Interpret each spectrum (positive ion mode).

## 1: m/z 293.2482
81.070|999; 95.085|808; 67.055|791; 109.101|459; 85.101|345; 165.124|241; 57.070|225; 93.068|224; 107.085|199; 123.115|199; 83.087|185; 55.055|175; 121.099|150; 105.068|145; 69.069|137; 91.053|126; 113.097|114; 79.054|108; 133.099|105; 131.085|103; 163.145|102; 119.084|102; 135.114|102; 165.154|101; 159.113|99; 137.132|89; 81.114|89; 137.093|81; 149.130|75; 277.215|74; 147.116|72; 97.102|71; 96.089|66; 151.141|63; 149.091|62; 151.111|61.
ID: Tentatively the lipid FA 18:3 methyl ester (C19H32O2, [M+H]+). Confidence 0.57. Eluted at 2832 s.
Assigned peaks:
- 55.055 C4H7+
- 57.070 C4H9+
- 67.055 C5H7+
- 69.069 C5H9+
- 79.054 C6H7+
- 81.070 C6H9+
- 85.101 C6H13+
- 91.053 C7H7+
- 93.068 C7H9+
- 95.085 C7H11+
- 97.102 C7H13+
- 107.085 C8H11+
- 109.101 C8H13+
- 113.097 C7H13O+
- 119.084 C9H11+
- 123.115 C9H15+
- 137.132 C10H17+
- 147.116 C11H15+
- 149.130 C11H17+
- 151.111 C10H15O+
- 277.215 C18H29O2+

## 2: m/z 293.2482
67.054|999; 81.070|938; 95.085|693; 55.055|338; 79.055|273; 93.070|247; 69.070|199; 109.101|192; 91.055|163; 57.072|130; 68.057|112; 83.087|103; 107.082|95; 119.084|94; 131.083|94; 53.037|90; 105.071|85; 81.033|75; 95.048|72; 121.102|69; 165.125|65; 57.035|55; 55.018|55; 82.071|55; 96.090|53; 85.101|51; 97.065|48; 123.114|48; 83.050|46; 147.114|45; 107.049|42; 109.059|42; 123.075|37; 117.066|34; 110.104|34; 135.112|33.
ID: Tentatively the lipid FA 18:3 methyl ester (C19H32O2, [M+H]+). Confidence 0.57. Eluted at 2833 s.
Assigned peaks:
- 53.037 C4H5+
- 55.018 C3H3O+
- 55.055 C4H7+
- 67.054 C5H7+
- 69.070 C5H9+
- 79.055 C6H7+
- 81.033 C5H5O+
- 81.070 C6H9+
- 83.050 C5H7O+
- 85.101 C6H13+
- 91.055 C7H7+
- 93.070 C7H9+
- 95.048 C6H7O+
- 95.085 C7H11+
- 97.065 C6H9O+
- 105.071 C8H9+
- 107.049 C7H7O+
- 109.101 C8H13+
- 119.084 C9H11+

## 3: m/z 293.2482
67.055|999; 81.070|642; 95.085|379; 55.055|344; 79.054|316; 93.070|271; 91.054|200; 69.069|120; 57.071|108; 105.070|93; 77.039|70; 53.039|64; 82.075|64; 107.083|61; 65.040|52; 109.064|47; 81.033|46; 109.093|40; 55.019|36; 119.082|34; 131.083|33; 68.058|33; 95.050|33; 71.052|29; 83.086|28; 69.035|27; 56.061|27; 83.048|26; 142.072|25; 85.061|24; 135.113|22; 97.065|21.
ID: Tentatively the lipid FA 18:3 methyl ester (C19H32O2, [M+H]+). Confidence 0.52. Eluted at 2833 s.
Assigned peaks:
- 53.039 C4H5+
- 55.055 C4H7+
- 57.071 C4H9+
- 67.055 C5H7+
- 69.069 C5H9+
- 77.039 C6H5+
- 79.054 C6H7+
- 81.033 C5H5O+
- 81.070 C6H9+
- 91.054 C7H7+
- 93.070 C7H9+
- 95.085 C7H11+
- 105.070 C8H9+
- 109.064 C7H9O+

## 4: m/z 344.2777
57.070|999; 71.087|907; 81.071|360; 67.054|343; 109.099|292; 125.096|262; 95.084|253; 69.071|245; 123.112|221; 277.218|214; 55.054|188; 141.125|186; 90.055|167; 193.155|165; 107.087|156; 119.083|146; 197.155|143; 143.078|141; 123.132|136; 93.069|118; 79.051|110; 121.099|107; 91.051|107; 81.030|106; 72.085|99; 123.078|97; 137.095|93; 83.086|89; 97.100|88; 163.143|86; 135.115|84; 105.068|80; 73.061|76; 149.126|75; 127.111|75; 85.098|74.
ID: Ion formula probably C19H38NO4+. Confidence 0.86. Eluted at 2833 s.
Assigned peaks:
- 55.054 C4H7+
- 57.070 C4H9+
- 67.054 C5H7+
- 69.071 C5H9+
- 71.087 C5H11+
- 81.071 C6H9+
- 83.086 C6H11+
- 93.069 C7H9+
- 95.084 C7H11+
- 97.100 C7H13+
- 105.068 C8H9+
- 125.096 C8H13O+
- 127.111 C8H15O+
- 135.115 C10H15+
- 137.095 C9H13O+

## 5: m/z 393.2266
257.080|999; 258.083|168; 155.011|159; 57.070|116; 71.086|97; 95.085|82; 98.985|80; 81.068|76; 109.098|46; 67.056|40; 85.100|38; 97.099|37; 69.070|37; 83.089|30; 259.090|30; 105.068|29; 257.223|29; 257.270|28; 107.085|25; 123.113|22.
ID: Low-mass fragments fit 95.085 C7H11+, 71.086 C5H11+, 57.070 C4H9+. Formula: undetermined. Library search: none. Eluted at 2835 s.

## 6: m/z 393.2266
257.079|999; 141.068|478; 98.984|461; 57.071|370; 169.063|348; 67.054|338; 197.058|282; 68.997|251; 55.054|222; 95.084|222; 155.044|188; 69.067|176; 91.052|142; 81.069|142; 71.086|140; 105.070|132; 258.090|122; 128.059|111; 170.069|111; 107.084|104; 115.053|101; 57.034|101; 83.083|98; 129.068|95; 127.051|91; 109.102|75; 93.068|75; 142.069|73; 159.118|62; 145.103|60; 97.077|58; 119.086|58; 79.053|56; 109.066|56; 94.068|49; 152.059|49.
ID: Low-mass fragments fit 119.086 C9H11+, 109.102 C8H13+, 109.066 C7H9O+, 105.070 C8H9+, 97.077 C5H9N2+, 71.086 C5H11+, 67.054 C5H7+, 57.071 C4H9+, 57.034 C3H5O+, 55.054 C4H7+. Formula: undetermined. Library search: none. Eluted at 2836 s.

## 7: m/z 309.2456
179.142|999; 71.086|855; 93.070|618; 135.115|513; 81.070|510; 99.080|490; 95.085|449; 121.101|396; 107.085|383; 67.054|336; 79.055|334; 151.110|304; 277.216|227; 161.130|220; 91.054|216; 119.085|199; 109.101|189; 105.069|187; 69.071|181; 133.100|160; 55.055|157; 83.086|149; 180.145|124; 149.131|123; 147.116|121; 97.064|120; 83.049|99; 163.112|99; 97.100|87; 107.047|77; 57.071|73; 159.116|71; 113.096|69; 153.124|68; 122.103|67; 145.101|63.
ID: Low-mass fragments fit 109.101 C8H13+, 97.100 C7H13+, 95.085 C7H11+, 93.070 C7H9+, 91.054 C7H7+, 83.086 C6H11+, 81.070 C6H9+, 79.055 C6H7+, 71.086 C5H11+, 69.071 C5H9+, 67.054 C5H7+, 57.071 C4H9+, 55.055 C4H7+. Commonly read as 91.054 (benzyl or tropylium), though other structures fit. Formula: undetermined. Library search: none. Eluted at 2837 s.

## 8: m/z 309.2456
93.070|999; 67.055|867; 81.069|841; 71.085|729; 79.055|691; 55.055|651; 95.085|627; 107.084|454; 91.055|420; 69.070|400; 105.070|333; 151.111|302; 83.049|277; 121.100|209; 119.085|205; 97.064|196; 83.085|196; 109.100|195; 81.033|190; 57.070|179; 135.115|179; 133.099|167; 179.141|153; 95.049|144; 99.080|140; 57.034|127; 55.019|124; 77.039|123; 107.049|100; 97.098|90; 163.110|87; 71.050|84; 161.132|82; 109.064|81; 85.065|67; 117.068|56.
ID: Low-mass fragments fit 105.070 C8H9+, 95.085 C7H11+, 93.070 C7H9+, 91.055 C7H7+, 83.085 C6H11+, 79.055 C6H7+, 77.039 C6H5+, 71.085 C5H11+, 69.070 C5H9+, 67.055 C5H7+, 57.070 C4H9+, 57.034 C3H5O+, 55.055 C4H7+, 55.019 C3H3O+. Commonly read as 91.055 (benzyl or tropylium), though other structures fit. Formula: undetermined. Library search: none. Eluted at 2837 s.

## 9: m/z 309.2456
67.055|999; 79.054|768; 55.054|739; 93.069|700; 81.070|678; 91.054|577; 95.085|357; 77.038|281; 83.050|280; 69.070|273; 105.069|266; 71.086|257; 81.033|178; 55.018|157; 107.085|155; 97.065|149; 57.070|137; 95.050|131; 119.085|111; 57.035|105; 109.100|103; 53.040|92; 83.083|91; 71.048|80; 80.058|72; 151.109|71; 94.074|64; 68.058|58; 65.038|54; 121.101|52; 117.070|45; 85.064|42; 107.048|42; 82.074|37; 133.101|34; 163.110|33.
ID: Low-mass fragments fit 95.050 C6H7O+, 91.054 C7H7+, 81.070 C6H9+, 79.054 C6H7+, 77.038 C6H5+, 71.086 C5H11+, 69.070 C5H9+, 67.055 C5H7+, 65.038 C5H5+, 57.070 C4H9+, 57.035 C3H5O+, 55.054 C4H7+, 55.018 C3H3O+, 53.040 C4H5+. Commonly read as 91.054 (benzyl or tropylium), though other structures fit. Formula: undetermined. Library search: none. Eluted at 2838 s.

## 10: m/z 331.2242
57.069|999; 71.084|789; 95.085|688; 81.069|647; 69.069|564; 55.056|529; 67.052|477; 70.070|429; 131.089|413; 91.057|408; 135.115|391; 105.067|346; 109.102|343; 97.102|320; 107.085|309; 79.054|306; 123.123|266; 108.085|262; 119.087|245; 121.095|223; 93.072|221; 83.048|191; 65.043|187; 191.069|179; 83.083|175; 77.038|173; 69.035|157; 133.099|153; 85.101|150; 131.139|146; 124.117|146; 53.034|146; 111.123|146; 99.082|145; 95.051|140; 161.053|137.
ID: Ion formula probably C21H31O3+. Eluted at 2840 s.

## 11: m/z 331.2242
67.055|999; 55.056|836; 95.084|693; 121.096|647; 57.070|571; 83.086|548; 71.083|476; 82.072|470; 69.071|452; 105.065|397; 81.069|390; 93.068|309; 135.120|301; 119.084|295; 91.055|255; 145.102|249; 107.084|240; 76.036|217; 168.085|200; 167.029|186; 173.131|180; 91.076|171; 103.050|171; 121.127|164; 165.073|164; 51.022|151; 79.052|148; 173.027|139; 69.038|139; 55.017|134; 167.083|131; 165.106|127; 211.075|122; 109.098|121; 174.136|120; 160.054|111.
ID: Ion formula probably C21H31O3+. Eluted at 2841 s.

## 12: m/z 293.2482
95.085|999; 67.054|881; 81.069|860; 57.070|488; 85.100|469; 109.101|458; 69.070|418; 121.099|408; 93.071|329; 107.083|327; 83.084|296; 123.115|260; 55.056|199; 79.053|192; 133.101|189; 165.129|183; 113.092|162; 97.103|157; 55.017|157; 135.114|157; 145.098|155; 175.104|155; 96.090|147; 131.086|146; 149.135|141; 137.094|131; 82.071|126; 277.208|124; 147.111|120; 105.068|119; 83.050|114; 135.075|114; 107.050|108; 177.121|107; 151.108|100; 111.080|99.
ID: Tentatively the lipid FA 18:3 methyl ester (C19H32O2, [M+H]+). Confidence 0.56. Eluted at 2841 s.
Assigned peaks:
- 55.017 C3H3O+
- 57.070 C4H9+
- 67.054 C5H7+
- 69.070 C5H9+
- 79.053 C6H7+
- 81.069 C6H9+
- 83.050 C5H7O+
- 83.084 C6H11+
- 85.100 C6H13+
- 93.071 C7H9+
- 95.085 C7H11+
- 105.068 C8H9+
- 109.101 C8H13+
- 111.080 C7H11O+
- 123.115 C9H15+

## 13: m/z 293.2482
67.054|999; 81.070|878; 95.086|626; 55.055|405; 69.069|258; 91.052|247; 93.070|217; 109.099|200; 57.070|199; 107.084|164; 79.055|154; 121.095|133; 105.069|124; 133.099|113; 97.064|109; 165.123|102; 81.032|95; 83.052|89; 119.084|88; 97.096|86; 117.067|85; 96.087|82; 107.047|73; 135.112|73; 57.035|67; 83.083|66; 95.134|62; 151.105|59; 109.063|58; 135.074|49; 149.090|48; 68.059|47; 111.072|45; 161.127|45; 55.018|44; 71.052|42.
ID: Tentatively the lipid FA 18:3 methyl ester (C19H32O2, [M+H]+). Confidence 0.56. Eluted at 2841 s.
Assigned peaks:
- 55.018 C3H3O+
- 55.055 C4H7+
- 57.070 C4H9+
- 67.054 C5H7+
- 69.069 C5H9+
- 79.055 C6H7+
- 81.032 C5H5O+
- 81.070 C6H9+
- 93.070 C7H9+
- 95.086 C7H11+
- 97.064 C6H9O+
- 105.069 C8H9+
- 107.084 C8H11+
- 109.063 C7H9O+
- 109.099 C8H13+
- 119.084 C9H11+

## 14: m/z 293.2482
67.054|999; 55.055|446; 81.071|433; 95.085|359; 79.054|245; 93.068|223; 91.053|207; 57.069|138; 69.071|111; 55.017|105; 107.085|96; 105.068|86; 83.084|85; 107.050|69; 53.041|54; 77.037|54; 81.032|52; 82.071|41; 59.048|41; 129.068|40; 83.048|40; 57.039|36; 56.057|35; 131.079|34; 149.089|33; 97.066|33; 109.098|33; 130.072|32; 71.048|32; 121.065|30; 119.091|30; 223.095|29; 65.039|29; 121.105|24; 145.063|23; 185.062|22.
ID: Tentatively the lipid FA 18:3 methyl ester (C19H32O2, [M+H]+). Confidence 0.51. Eluted at 2842 s.
Assigned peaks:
- 55.017 C3H3O+
- 55.055 C4H7+
- 57.069 C4H9+
- 59.048 C3H7O+
- 67.054 C5H7+
- 69.071 C5H9+
- 77.037 C6H5+
- 79.054 C6H7+
- 81.032 C5H5O+
- 81.071 C6H9+
- 83.048 C5H7O+
- 83.084 C6H11+
- 91.053 C7H7+
- 93.068 C7H9+
- 95.085 C7H11+
- 107.050 C7H7O+
- 107.085 C8H11+

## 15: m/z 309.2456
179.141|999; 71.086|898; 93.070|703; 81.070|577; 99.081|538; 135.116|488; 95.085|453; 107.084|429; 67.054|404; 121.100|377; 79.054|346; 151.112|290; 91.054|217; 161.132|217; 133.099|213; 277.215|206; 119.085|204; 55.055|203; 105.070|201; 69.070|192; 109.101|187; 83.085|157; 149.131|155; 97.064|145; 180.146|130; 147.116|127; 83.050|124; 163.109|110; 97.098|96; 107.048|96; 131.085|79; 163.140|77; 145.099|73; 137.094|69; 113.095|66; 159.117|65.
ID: Low-mass fragments fit 109.101 C8H13+, 105.070 C8H9+, 95.085 C7H11+, 93.070 C7H9+, 91.054 C7H7+, 83.085 C6H11+, 81.070 C6H9+, 79.054 C6H7+, 71.086 C5H11+, 69.070 C5H9+, 67.054 C5H7+, 55.055 C4H7+. Commonly read as 91.054 (benzyl or tropylium), though other structures fit. Formula: undetermined. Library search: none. Eluted at 2843 s.

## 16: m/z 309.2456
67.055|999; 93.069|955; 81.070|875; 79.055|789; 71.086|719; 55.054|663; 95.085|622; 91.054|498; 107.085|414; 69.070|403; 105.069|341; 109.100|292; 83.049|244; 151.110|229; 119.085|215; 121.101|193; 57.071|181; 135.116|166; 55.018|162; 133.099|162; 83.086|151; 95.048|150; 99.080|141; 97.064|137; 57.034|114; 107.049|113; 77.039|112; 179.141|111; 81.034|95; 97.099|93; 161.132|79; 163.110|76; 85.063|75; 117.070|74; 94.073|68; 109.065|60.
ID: Low-mass fragments fit 107.085 C8H11+, 95.085 C7H11+, 91.054 C7H7+, 83.086 C6H11+, 81.070 C6H9+, 79.055 C6H7+, 71.086 C5H11+, 69.070 C5H9+, 67.055 C5H7+, 57.071 C4H9+, 57.034 C3H5O+, 55.054 C4H7+, 55.018 C3H3O+. Commonly read as 91.054 (benzyl or tropylium), though other structures fit. Formula: undetermined. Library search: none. Eluted at 2843 s.

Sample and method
Source: Sarcandra hainanensis
MS platform: 6520B Q-TOF LC/MS
Sample metadata: material: plant extract
Dataset: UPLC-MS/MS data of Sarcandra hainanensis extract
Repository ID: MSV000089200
